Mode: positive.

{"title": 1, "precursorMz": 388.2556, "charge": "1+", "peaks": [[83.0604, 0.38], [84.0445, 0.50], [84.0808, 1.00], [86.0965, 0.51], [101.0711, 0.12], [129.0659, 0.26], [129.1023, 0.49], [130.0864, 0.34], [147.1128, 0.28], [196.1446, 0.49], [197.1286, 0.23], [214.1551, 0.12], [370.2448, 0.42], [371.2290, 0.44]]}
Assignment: Likely formula C17H33N5O5 ([M+H]+, ion C17H34N5O5+). Likely class: Polypeptides. (p = 1.00). Retention 24 s.
Possible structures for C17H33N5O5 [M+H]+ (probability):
glutaminylisoleucyllysine, CCC(C)C(NC(=O)C(N)CCC(N)=O)C(=O)NC(CCCCN)C(=O)O: 0.16
glutaminylleucyllysine, CC(C)CC(NC(=O)C(N)CCC(N)=O)C(=O)NC(CCCCN)C(=O)O: 0.14
none of these: 0.70
Annotated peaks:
371.2290 = C17H31N4O5+ (loss of NH3)
370.2448 = C17H32N5O4+ (loss of H2O)
214.1551 = C10H20N3O2+
197.1286 = C10H17N2O2+
196.1446 = C10H18N3O+
147.1128 = C6H15N2O2+
130.0864 = C6H12NO2+
129.1023 = C6H13N2O+
129.0659 = C5H9N2O2+
101.0711 = C4H9N2O+
86.0965 = C5H12N+
84.0808 = C5H10N+
84.0445 = C4H6NO+
83.0604 = C4H7N2+

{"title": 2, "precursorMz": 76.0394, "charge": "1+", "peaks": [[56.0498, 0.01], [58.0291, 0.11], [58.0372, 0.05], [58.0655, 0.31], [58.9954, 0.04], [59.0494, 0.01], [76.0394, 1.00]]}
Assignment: Likely formula C2H5NO2 ([M+H]+, ion C2H6NO2+). Retention 26 s.

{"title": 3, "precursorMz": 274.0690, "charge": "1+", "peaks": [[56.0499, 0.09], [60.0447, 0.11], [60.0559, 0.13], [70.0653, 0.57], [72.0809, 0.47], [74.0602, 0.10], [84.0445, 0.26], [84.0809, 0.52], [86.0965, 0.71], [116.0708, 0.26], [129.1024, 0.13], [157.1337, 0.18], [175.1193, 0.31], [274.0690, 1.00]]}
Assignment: Tentatively Methyl 2-acetamido-2-deoxy-glucopyranoside, COC1OC(CO)C(O)C(O)C1NC(C)=O or a related isomer (C9H17NO6, [M+K]+). This ion alone may not settle the call. (p = 0.55). Retention 28 s.
Annotated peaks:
274.0690 = C9H17KNO6+ precursor
116.0708 = C5H10NO2+
86.0965 = C5H12N+
84.0809 = C5H10N+
84.0445 = C4H6NO+
74.0602 = C3H8NO+
72.0809 = C4H10N+
70.0653 = C4H8N+
60.0447 = C2H6NO+
56.0499 = C3H6N+

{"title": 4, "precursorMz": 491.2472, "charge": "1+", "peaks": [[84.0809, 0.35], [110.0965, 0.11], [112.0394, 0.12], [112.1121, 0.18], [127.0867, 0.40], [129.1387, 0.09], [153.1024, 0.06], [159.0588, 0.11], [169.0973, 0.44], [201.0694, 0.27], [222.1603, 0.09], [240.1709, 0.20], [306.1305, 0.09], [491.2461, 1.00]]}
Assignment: Low-mass fragments fit 169.0973 C8H13N2O2+, 153.1024 C8H13N2O+, 129.1387 C7H17N2+, 127.0867 C6H11N2O+, 112.1121 C7H14N+, 112.0394 C5H6NO2+, 110.0965 C7H12N+, 84.0809 C5H10N+. Candidate ion formulas, none certain: C28H35N4O2S+ (score 0.12, explains 100%). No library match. Retention 28 s.

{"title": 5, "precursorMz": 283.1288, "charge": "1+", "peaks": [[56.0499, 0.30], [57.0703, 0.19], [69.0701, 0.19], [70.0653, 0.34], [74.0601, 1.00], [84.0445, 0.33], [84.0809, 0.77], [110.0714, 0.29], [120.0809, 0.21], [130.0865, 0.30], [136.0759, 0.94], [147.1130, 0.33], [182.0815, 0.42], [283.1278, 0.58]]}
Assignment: [M+H]+ of C13H18N2O5; probably Thr-Tyr, CC(O)C(N)C(=O)NC(Cc1ccc(O)cc1)C(=O)O or a near isomer. Likely class: Carboxylic acids and derivatives. (p = 0.72). Retention 28 s.
Possible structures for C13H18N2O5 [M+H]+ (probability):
Thr-Tyr, CC(O)C(N)C(=O)NC(Cc1ccc(O)cc1)C(=O)O: 0.72
none of these: 0.28
Annotated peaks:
283.1278 = C13H19N2O5+ precursor
182.0815 = C9H12NO3+
147.1130 = C6H15N2O2+
136.0759 = C8H10NO+
130.0865 = C6H12NO2+
120.0809 = C8H10N+
84.0809 = C5H10N+
84.0445 = C4H6NO+
74.0601 = C3H8NO+
70.0653 = C4H8N+
69.0701 = C5H9+
57.0703 = C4H9+
56.0499 = C3H6N+

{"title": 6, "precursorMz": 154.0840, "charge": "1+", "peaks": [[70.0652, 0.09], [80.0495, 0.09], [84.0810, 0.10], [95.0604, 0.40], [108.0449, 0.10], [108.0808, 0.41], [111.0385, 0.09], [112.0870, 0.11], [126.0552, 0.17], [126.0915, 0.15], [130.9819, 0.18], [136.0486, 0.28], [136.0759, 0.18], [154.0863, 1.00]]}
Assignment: Likely formula C8H11NO2 ([M+H]+, ion C8H12NO2+). (p = 0.76). Retention 29 s.
Annotated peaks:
154.0863 = C8H12NO2+ precursor
136.0759 = C8H10NO+ (loss of H2O)
126.0915 = C7H12NO+ (loss of CO)
126.0552 = C6H8NO2+ (loss of C2H4)
108.0808 = C7H10N+ (loss of CH2O2)
108.0449 = C6H6NO+ (loss of C2H6O)
84.0810 = C5H10N+ (loss of C3H2O2)
80.0495 = C5H6N+ (loss of C3H6O2)
70.0652 = C4H8N+ (loss of C4H4O2)

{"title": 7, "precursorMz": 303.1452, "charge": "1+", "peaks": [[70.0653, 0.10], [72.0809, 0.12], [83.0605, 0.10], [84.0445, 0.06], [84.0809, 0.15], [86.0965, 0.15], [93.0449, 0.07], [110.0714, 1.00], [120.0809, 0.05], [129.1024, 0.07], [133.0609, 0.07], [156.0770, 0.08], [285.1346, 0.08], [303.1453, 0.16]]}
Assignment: Tentatively Histidinyl-Phenylalanine, NC(Cc1cnc[nH]1)C(=O)NC(Cc1ccccc1)C(=O)O or a related isomer (C15H18N4O3, [M+H]+). Likely class: Carboxylic acids and derivatives. (p = 0.52). Retention 29 s.
Possible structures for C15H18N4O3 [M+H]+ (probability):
Histidinyl-Phenylalanine, NC(Cc1cnc[nH]1)C(=O)NC(Cc1ccccc1)C(=O)O: 0.34
Phe-his, NC(Cc1ccccc1)C(=O)NC(Cc1cnc[nH]1)C(=O)O: 0.05
none of these: 0.61
Annotated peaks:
303.1453 = C15H19N4O3+ precursor
285.1346 = C15H17N4O2+ (loss of H2O)
156.0770 = C6H10N3O2+
133.0609 = C4H9N2O3+
129.1024 = C6H13N2O+
120.0809 = C8H10N+
110.0714 = C5H8N3+
93.0449 = C5H5N2+
86.0965 = C5H12N+
84.0809 = C5H10N+
84.0445 = C4H6NO+
83.0605 = C4H7N2+
72.0809 = C4H10N+
70.0653 = C4H8N+

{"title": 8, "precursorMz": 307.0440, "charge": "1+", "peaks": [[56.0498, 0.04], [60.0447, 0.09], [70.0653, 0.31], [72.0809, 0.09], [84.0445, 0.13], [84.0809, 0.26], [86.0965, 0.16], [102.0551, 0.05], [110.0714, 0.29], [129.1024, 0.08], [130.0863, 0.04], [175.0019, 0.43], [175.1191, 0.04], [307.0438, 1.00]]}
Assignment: Tentatively Inosine, O=c1nc[nH]c2c1ncn2C1OC(CO)C(O)C1O (C10H12N4O5, [M+K]+). This ion alone may not settle the call. (p = 0.68). Retention 30 s.
Annotated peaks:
307.0438 = C10H12KN4O5+ precursor
175.0019 = C5H4KN4O+
110.0714 = C5H8N3+
102.0551 = C4H8NO2+
84.0809 = C5H10N+
84.0445 = C4H6NO+
72.0809 = C4H10N+
70.0653 = C4H8N+
60.0447 = C2H6NO+
56.0498 = C3H6N+

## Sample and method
Sample origin: Mus musculus
Mass spectrometer: Q Exactive
Preparation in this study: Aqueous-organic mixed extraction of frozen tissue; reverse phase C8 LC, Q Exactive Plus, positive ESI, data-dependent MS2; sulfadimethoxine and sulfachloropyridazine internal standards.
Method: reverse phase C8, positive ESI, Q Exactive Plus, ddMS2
Health: healthy
Time: 12 days post infection
Material: cecum tissue
Treatment: uninfected control
Study: Mice GIMap Large-Intestine Positive
Repository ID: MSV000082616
